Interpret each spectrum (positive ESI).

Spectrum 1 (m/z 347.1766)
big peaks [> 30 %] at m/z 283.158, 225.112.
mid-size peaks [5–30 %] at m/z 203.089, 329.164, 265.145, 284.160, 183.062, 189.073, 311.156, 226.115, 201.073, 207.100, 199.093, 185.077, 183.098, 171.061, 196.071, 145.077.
Tentative composition C22H23N2O2+. Another ion of the same compound would help confirm this. Elutes at 3.2 min.

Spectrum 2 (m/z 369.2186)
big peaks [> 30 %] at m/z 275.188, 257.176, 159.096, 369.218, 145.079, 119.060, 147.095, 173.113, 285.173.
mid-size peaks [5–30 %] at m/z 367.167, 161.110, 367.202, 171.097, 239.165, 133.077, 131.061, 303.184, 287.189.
Fragments with one fitting formula: 131.061 C8H7N2+, 119.060 C7H7N2+. No formula scored well. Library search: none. Elutes at 3.1 min.

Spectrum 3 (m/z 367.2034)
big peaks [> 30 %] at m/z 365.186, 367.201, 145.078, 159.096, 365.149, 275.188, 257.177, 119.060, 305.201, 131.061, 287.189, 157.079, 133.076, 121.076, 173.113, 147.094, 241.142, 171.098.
Tentative composition C22H27N2O3+. A better scan would help confirm this. Elutes at 3.1 min.

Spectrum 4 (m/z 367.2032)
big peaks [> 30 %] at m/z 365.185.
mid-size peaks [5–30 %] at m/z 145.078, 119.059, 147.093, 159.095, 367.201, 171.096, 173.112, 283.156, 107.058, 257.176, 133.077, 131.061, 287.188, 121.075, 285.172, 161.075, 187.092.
Composition C22H27N2O3+; not identified further. A better scan would help confirm this. Elutes at 3.4 min.

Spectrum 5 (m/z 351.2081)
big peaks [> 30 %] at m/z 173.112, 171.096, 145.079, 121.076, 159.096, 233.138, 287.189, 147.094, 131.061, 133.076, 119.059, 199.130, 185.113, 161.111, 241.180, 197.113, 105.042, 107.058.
Fragments with one fitting formula: 121.076 C7H9N2+. No formula scored well. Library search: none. Elutes at 3.4 min.

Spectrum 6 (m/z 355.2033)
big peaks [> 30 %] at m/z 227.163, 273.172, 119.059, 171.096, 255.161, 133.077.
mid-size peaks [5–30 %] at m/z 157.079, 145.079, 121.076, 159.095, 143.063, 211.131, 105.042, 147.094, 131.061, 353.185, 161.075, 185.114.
Fragments with one fitting formula: 121.076 C7H9N2+. No formula scored well. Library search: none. Elutes at 3.3 min.

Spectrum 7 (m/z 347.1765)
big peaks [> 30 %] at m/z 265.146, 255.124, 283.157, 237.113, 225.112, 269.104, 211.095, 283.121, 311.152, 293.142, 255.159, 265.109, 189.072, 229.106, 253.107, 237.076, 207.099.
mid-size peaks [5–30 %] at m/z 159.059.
Tentative composition C22H23N2O2+. Another ion of the same compound would help confirm this. Much of the strong signal is not assigned to this ion. Elutes at 3.4 min.

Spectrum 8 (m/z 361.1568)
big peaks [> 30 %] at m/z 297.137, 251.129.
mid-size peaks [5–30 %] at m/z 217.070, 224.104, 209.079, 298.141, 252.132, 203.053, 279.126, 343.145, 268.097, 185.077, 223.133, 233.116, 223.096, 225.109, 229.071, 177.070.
C19H22FN2O4+; most likely C19H21FN2O4 as [M+H]+. No structure assigned. A better scan would help confirm this. Elutes at 3.2 min.
Fragment ions: 343.145 = C19H20FN2O3+ loss of H2O; 297.137 = C15H20FNO4+•; 268.097 = C16H14NO3+ loss of C3H8FNO; 233.116 = C14H17O3+; 224.104 = C12H16O4+•; 223.133 = C13H19O3+; 223.096 = C12H15O4+; 185.077 = C13H10F+
Candidates for C19H21FN2O4 [M+H]+, with the chance of each: nadifloxacin, CC1CCc2c(N3CCC(O)CC3)c(F)cc3c(=O)c(C(=O)O)cn1c23 (0.25); CC1C(=O)Cc2c(N3CCC(O)CC3)c(F)cc3c2N1C=CC3C(=O)O (0.05); other (0.70)

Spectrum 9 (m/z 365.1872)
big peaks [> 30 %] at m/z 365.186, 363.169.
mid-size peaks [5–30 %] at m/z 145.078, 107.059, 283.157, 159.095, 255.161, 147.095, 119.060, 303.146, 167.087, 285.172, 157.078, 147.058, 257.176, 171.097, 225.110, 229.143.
Composition C22H25N2O3+; not identified further. A better scan would help confirm this. Elutes at 3.2 min.

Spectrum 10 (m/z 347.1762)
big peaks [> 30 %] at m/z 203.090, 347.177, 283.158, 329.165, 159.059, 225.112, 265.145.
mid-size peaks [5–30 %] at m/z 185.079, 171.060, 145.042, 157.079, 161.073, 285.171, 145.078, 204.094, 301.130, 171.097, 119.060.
Tentative composition C22H23N2O2+. Another ion of the same compound would help confirm this. Much of the strong signal is not assigned to this ion. Elutes at 3.3 min.

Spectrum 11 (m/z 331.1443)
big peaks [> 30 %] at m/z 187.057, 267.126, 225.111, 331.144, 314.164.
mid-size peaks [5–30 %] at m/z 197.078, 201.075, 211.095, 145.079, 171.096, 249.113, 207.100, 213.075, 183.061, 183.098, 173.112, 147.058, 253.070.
No formula scored well. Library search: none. Elutes at 3.4 min.

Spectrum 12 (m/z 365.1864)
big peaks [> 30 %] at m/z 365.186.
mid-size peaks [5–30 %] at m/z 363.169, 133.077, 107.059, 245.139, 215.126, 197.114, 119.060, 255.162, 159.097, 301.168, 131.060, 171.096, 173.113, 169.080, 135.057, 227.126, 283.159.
Tentative composition C22H25N2O3+. Elutes at 3.2 min.

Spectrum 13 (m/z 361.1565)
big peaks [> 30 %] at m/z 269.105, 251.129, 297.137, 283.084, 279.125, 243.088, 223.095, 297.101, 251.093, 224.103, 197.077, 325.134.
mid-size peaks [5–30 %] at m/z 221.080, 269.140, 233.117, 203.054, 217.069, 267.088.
Tentative composition C19H22FN2O4+. A better scan would help confirm this. Elutes at 3.4 min.

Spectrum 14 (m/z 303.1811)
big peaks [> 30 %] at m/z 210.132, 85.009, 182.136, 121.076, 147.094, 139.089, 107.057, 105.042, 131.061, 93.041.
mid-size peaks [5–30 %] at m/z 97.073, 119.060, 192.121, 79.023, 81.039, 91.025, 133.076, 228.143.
Fragments with one fitting formula: 121.076 C7H9N2+. No formula scored well. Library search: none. Elutes at 3.1 min.

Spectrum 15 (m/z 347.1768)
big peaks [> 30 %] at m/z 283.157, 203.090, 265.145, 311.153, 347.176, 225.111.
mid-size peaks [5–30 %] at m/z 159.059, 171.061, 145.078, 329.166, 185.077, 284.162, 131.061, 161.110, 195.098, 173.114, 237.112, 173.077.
Tentative composition C22H23N2O2+. Another ion of the same compound would help confirm this. Much of the strong signal is not assigned to this ion. Elutes at 3.2 min.

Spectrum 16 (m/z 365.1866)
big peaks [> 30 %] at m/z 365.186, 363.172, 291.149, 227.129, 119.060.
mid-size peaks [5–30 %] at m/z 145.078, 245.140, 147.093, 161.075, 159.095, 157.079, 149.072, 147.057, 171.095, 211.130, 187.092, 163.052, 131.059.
Tentative composition C22H25N2O3+. A better scan would help confirm this. Elutes at 3.2 min.

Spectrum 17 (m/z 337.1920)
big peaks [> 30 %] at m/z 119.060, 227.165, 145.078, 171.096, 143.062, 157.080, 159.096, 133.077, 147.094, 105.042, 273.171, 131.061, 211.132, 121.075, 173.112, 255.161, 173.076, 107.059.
Tentative composition C21H25N2O2+. Much of the strong signal is not assigned to this ion. Elutes at 3.3 min.

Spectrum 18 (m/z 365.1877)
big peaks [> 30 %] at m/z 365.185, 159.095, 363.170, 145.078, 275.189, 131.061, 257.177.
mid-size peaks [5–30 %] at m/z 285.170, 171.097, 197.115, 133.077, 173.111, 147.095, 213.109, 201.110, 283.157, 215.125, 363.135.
Tentative composition C22H25N2O3+. A better scan would help confirm this. Elutes at 3.1 min.

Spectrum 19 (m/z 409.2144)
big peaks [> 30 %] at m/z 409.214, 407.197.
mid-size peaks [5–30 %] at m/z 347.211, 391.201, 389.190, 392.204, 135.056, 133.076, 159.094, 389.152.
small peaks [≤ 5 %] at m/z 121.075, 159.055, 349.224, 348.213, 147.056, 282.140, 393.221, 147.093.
Tentative composition C24H29N2O4+. A better scan would help confirm this. Elutes at 3.2 min.

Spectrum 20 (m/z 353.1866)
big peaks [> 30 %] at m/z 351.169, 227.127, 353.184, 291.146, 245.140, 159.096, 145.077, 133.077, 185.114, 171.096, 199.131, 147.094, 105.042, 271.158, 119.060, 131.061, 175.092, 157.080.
Tentative composition C21H25N2O3+. A better scan would help confirm this. Elutes at 3.2 min.

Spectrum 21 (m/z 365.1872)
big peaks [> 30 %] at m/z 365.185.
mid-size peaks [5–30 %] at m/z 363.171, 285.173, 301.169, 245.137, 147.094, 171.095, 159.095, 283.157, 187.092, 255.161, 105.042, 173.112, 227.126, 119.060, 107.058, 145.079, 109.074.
Tentative composition C22H25N2O3+. A better scan would help confirm this. Elutes at 3.3 min.

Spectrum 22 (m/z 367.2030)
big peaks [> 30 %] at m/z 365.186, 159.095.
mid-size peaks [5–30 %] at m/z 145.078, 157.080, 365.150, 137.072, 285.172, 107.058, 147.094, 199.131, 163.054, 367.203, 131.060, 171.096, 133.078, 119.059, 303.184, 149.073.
Composition C22H27N2O3+; not identified further. A better scan would help confirm this. Elutes at 3.4 min.

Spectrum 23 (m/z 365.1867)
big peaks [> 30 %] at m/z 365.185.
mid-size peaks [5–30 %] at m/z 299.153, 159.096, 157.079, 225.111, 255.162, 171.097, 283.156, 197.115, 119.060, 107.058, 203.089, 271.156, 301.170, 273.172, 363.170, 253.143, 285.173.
Tentative composition C22H25N2O3+. A better scan would help confirm this. Elutes at 3.3 min.

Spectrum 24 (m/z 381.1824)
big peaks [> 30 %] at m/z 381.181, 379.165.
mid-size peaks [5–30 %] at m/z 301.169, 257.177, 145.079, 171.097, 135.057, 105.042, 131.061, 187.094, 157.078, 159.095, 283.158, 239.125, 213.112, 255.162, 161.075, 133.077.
Tentative composition C22H25N2O4+. A better scan would help confirm this. Elutes at 3.0 min.

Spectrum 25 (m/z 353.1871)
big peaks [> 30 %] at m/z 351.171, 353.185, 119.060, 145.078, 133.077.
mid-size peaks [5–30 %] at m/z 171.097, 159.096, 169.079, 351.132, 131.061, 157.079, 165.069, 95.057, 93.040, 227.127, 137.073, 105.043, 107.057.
C21H25N2O3+; most likely C21H24N2O3 as [M+H]+. No structure assigned. Elutes at 3.1 min.

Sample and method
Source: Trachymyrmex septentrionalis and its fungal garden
Instrument: impact HD
Sample: latitude and longitude as deposited: 39.75 N, 74.58 W; material: fungus garden; extract: dichloromethane:methanol 2:1; chamber: bottom
Study: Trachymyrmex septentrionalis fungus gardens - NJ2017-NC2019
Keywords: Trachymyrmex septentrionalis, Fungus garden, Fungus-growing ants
